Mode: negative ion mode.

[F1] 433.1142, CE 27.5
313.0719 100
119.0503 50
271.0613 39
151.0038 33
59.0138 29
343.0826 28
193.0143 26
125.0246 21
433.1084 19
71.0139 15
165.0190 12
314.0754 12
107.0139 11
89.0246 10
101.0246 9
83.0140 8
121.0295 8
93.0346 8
[M-H]- of C21H22O10; probably 8-C-Glucosylnaringenin, O=C1CC(c2ccc(O)cc2)Oc2c1c(O)cc(O)c2C1OC(CO)C(O)C(O)C1O or a near isomer. Likely class: Flavonoids.
Possible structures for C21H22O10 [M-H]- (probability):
Hemiphloin, O=C1CC(c2ccc(O)cc2)Oc2cc(O)c(C3OC(CO)C(O)C(O)C3O)c(O)c21: 0.17
8-C-Glucosylnaringenin, O=C1CC(c2ccc(O)cc2)Oc2c1c(O)cc(O)c2C1OC(CO)C(O)C(O)C1O: 0.13
other: 0.70
Peak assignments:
343.0826: C18H15O7- loss of C3H6O3
313.0719: C17H13O6-
271.0613: C15H11O5-
193.0143: C9H5O5-
165.0190: C8H5O4-
125.0246: C6H5O3-
121.0295: C7H5O2-
119.0503: C8H7O-
101.0246: C4H5O3-
93.0346: C6H5O-
89.0246: C3H5O3-
83.0140: C4H3O2-
71.0139: C3H3O2-
59.0138: C2H3O2-

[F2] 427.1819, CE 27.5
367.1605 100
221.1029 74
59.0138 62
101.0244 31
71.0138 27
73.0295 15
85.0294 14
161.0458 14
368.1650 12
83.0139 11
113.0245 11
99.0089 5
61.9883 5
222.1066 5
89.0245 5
Likely formula C15H28O10 ([M+CH3COO]-, ion C17H31O12-). Likely class: Organooxygen compounds.
Possible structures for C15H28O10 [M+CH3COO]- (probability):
CC(C)OC1OC(COC2OC(C)C(O)C(O)C2O)C(O)C(O)C1O: 0.38
CCCOC1OC(COC2OC(C)C(O)C(O)C2O)C(O)C(O)C1O (in silico): 0.06
other: 0.56
Peak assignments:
221.1029: C9H17O6-
161.0458: C6H9O5-
113.0245: C5H5O3-
101.0244: C4H5O3-
99.0089: C4H3O3-
89.0245: C3H5O3-
85.0294: C4H5O2-
83.0139: C4H3O2-
73.0295: C3H5O2-
71.0138: C3H3O2-
59.0138: C2H3O2-

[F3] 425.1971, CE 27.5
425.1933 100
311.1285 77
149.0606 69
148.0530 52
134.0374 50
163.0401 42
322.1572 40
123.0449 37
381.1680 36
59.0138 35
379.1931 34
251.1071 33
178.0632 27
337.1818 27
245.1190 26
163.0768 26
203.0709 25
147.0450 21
Losses from the precursor: CH2O2 to 379.1931. Low-mass fragments fit 59.0138 C2H3O2-.

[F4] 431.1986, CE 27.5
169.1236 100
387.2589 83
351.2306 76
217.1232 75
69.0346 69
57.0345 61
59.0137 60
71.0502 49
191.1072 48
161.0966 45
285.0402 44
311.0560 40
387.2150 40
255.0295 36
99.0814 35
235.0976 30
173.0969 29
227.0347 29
Low-mass fragments fit 169.1236 C10H17O2-, 99.0814 C6H11O-, 71.0502 C4H7O-, 69.0346 C4H5O-, 59.0137 C2H3O2-, 57.0345 C3H5O-.

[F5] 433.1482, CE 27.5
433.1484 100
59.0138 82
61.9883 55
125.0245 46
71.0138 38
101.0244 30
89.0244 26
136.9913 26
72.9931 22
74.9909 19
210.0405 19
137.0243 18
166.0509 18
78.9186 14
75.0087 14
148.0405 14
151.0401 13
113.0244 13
Low-mass fragments fit 166.0509 C8H8NO3-, 151.0401 C8H7O3-, 148.0405 C8H6NO2-, 137.0243 C7H5O3-, 125.0245 C6H5O3-, 113.0244 C5H5O3-, 101.0244 C4H5O3-, 89.0244 C3H5O3-, 75.0087 C2H3O3-, 72.9931 C2HO3-, 71.0138 C3H3O2-, 59.0138 C2H3O2-. Commonly read as 137.0243 (hydroxybenzoate), 113.0244 (hexuronic acid or hexose fragment), 89.0244 (lactate), though other structures fit.

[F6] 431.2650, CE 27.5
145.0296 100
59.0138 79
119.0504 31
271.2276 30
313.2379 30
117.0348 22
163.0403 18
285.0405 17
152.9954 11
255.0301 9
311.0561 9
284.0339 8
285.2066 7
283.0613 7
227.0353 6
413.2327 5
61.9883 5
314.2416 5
Ion formula probably C22H39O8-.
Peak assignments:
271.2276: C16H31O3-
163.0403: C9H7O3-
145.0296: C9H5O2-
119.0504: C8H7O-
117.0348: C8H5O-
59.0138: C2H3O2-

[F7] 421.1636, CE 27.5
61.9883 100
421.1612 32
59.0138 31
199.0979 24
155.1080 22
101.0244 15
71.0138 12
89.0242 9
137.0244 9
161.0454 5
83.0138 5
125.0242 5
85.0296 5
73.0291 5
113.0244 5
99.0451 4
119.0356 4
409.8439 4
Low-mass fragments fit 155.1080 C9H15O2-, 137.0244 C7H5O3-, 101.0244 C4H5O3-, 89.0242 C3H5O3-, 83.0138 C4H3O2-, 71.0138 C3H3O2-, 59.0138 C2H3O2-.

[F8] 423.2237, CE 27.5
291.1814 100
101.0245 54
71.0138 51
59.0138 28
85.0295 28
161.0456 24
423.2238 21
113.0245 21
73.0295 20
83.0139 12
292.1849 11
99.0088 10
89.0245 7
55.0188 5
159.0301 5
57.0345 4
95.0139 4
Tentatively CCCCCCCCOC1OC(COC2OCC(O)C(O)C2O)C(O)C(O)C1O or a related isomer (C19H36O10, [M-H]-). Likely class: Fatty Acyls.
Peak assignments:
423.2238: precursor
291.1814: C14H27O6-
161.0456: C6H9O5-
159.0301: C6H7O5-
113.0245: C5H5O3-
101.0245: C4H5O3-
99.0088: C4H3O3-
89.0245: C3H5O3-
85.0295: C4H5O2-
83.0139: C4H3O2-
73.0295: C3H5O2-
71.0138: C3H3O2-
59.0138: C2H3O2-
57.0345: C3H5O-
55.0188: C3H3O-

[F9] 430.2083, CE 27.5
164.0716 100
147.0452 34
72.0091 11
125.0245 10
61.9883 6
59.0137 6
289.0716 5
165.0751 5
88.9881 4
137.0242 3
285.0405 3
Ranked ion formulas (unconfirmed): C20H32NO9-, score 0.90. Under C20H32NO9-: peaks explained: 164.0716 C9H10NO2-, 147.0452 C9H7O2-, 125.0245 C6H5O3-, 72.0091 C2H2NO2-, 59.0137 C2H3O2-.

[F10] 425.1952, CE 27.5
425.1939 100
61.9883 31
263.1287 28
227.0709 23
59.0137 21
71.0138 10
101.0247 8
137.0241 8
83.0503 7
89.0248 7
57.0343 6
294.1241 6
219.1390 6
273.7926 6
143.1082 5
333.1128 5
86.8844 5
Low-mass fragments fit 143.1082 C8H15O2-, 101.0247 C4H5O3-, 89.0248 C3H5O3-, 83.0503 C5H7O-, 71.0138 C3H3O2-, 59.0137 C2H3O2-, 57.0343 C3H5O-. Commonly read as 89.0248 (lactate), though other structures fit.

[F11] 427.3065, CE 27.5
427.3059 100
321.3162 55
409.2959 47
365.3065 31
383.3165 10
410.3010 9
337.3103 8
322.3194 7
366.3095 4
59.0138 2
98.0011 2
Tentatively henicosane-1,2,3-tricarboxylic acid, CCCCCCCCCCCCCCCCCCC(C(=O)O)C(CC(=O)O)C(=O)O or a related isomer (C24H44O6, [M-H]-).
Possible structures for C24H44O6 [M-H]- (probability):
henicosane-1,2,3-tricarboxylic acid, CCCCCCCCCCCCCCCCCCC(C(=O)O)C(CC(=O)O)C(=O)O: 0.58
CC(C)CCCCCCCCCCCCCCCC(C(=O)O)C(CC(=O)O)C(=O)O (in silico): 0.03
other: 0.39
Peak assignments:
427.3059: precursor
409.2959: C24H41O5- loss of H2O
365.3065: C23H41O3- loss of CH2O3
321.3162: C22H41O-
59.0138: C2H3O2-

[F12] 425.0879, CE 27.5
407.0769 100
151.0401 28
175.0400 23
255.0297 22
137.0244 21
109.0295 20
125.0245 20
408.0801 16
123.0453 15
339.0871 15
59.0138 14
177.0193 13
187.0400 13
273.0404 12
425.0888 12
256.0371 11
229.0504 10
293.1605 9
Likely formula C22H18O9 ([M-H]-, ion C22H17O9-).
Peak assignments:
425.0888: precursor
273.0404: C14H9O6-
229.0504: C13H9O4-
187.0400: C11H7O3-
177.0193: C9H5O4-
175.0400: C10H7O3-
151.0401: C8H7O3-
137.0244: C7H5O3-
125.0245: C6H5O3-
123.0453: C7H7O2-
109.0295: C6H5O2-
59.0138: C2H3O2-

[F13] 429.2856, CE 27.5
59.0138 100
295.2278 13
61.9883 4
Likely formula C23H42O7 ([M-H]-, ion C23H41O7-). Likely class: Fatty Acyls.
Peak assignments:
295.2278: C18H31O3-
59.0138: C2H3O2-

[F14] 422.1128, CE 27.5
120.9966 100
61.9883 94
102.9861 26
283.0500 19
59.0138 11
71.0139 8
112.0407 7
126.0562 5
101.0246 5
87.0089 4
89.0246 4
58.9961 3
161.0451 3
Reads as metal adduct ion.

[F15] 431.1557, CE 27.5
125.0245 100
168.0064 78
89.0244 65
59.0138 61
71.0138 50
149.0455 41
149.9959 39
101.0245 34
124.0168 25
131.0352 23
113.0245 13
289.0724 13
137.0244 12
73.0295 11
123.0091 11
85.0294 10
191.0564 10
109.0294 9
Tentatively Oc1ccc(CCOC2OC(COC3OCC(O)C(O)C3O)C(O)C(O)C2O)cc1 or a related isomer (C19H28O11, [M-H]-).
Possible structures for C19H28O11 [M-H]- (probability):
Oc1ccc(CCOC2OC(COC3OCC(O)C(O)C3O)C(O)C(O)C2O)cc1: 0.08
osmanthuside H, OCC1(O)COC(OCC2OC(OCCc3ccc(O)cc3)C(O)C(O)C2O)C1O: 0.04
OCC1OC(OCCc2ccc(O)cc2)C(OC2OCC(O)C(O)C2O)C(O)C1O: 0.04
other: 0.84
Peak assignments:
191.0564: C7H11O6-
168.0064: C7H4O5-•
149.0455: C5H9O5-
137.0244: C7H5O3-
131.0352: C5H7O4-
125.0245: C6H5O3-
124.0168: C6H4O3-•
113.0245: C5H5O3-
109.0294: C6H5O2-
101.0245: C4H5O3-
89.0244: C3H5O3-
85.0294: C4H5O2-
73.0295: C3H5O2-
71.0138: C3H3O2-
59.0138: C2H3O2-

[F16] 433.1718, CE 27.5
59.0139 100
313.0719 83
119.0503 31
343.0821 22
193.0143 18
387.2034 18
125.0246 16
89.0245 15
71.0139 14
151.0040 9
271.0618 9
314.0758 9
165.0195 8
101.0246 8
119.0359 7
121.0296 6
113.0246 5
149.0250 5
Likely formula C19H30O11 ([M-H]-, ion C19H29O11-).
Peak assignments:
193.0143: C9H5O5-
165.0195: C8H5O4-
149.0250: C8H5O3-
125.0246: C6H5O3-
121.0296: C7H5O2-
119.0503: C8H7O-
119.0359: C4H7O4-
113.0246: C5H5O3-
101.0246: C4H5O3-
89.0245: C3H5O3-
71.0139: C3H3O2-
59.0139: C2H3O2-

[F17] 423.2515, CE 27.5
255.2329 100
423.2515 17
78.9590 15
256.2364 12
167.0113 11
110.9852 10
Tentatively CCCCCCCCCCCCCCCC(=O)OCC(O)COP(=O)(O)OC or a related isomer (C20H41O7P, [M-H]-).
Possible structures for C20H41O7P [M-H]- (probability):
CCCCCCCCCCCCCCCC(=O)OCC(O)COP(=O)(O)OC: 0.56
CCCCCCCCCCCCCCCC(=O)OC(CO)COP(=O)(O)OC (in silico): 0.04
(2-methoxy-3-phosphonooxypropyl) hexadecanoate, CCCCCCCCCCCCCCCC(=O)OCC(COP(=O)(O)O)OC: 0.04
other: 0.36
Peak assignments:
423.2515: precursor
255.2329: C16H31O2-
167.0113: C4H8O5P-
110.9852: CH4O4P-
78.9590: O3P-

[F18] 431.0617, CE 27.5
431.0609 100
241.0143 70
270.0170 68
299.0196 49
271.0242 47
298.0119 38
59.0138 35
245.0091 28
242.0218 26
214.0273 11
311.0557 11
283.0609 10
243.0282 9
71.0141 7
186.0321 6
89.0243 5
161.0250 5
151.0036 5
Likely formula C20H16O11 ([M-H]-, ion C20H15O11-).
Peak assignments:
431.0609: precursor
161.0250: C9H5O3-
89.0243: C3H5O3-
71.0141: C3H3O2-
59.0138: C2H3O2-

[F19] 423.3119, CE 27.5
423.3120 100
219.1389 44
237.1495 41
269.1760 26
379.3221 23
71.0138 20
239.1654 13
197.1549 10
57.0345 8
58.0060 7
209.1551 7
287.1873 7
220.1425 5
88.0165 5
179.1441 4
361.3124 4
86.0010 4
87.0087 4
Likely formula C25H44O5 ([M-H]-, ion C25H43O5-).
Peak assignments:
423.3120: precursor
379.3221: C24H43O3- loss of CO2
361.3124: C24H41O2- loss of CH2O3
287.1873: C15H27O5-
269.1760: C15H25O4-
239.1654: C14H23O3-
237.1495: C14H21O3-
219.1389: C14H19O2-
209.1551: C13H21O2-
197.1549: C12H21O2-
179.1441: C12H19O-
87.0087: C3H3O3-
71.0138: C3H3O2-
57.0345: C3H5O-

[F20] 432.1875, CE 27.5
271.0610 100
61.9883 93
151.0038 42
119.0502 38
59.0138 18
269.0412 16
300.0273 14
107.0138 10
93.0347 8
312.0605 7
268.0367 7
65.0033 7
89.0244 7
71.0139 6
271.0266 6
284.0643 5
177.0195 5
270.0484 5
Low-mass fragments fit 119.0502 C8H7O-, 93.0347 C6H5O-, 89.0244 C3H5O3-, 71.0139 C3H3O2-, 59.0138 C2H3O2-.

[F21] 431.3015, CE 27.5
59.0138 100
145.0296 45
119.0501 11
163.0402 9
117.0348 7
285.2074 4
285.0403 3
Low-mass fragments fit 119.0501 C8H7O-, 59.0138 C2H3O2-.

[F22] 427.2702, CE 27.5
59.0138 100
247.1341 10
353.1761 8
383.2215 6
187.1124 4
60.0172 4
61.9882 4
Ion formula probably C23H39O7-.
Peak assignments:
187.1124: C13H15O-
59.0138: C2H3O2-

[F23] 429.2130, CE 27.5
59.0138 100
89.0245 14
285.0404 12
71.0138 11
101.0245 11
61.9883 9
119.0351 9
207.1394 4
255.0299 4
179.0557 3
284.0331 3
Likely formula C21H34O9 ([M-H]-, ion C21H33O9-).
Peak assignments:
207.1394: C13H19O2-
119.0351: C4H7O4-
101.0245: C4H5O3-
89.0245: C3H5O3-
71.0138: C3H3O2-
59.0138: C2H3O2-

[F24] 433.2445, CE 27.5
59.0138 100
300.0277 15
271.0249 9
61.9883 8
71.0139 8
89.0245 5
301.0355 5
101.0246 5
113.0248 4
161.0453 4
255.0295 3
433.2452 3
Ion formula probably C21H37O9-.
Peak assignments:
433.2452: precursor
101.0246: C4H5O3-
89.0245: C3H5O3-
71.0139: C3H3O2-
59.0138: C2H3O2-

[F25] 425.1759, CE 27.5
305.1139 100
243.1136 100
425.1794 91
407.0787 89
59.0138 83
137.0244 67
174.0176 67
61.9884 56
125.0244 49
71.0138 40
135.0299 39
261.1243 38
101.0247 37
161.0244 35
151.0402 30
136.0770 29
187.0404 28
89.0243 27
Low-mass fragments fit 151.0402 C8H7O3-, 137.0244 C7H5O3-, 136.0770 C8H10NO-, 125.0244 C6H5O3-, 101.0247 C4H5O3-, 89.0243 C3H5O3-, 71.0138 C3H3O2-, 59.0138 C2H3O2-. Commonly read as 137.0244 (hydroxybenzoate), 89.0243 (lactate), though other structures fit.

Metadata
Study organism: Laurus nobilis
Mass spectrometer: Q Exactive
Dataset: Reference metabolome of Laurus nobilis, several tissues, redundant spectra removed
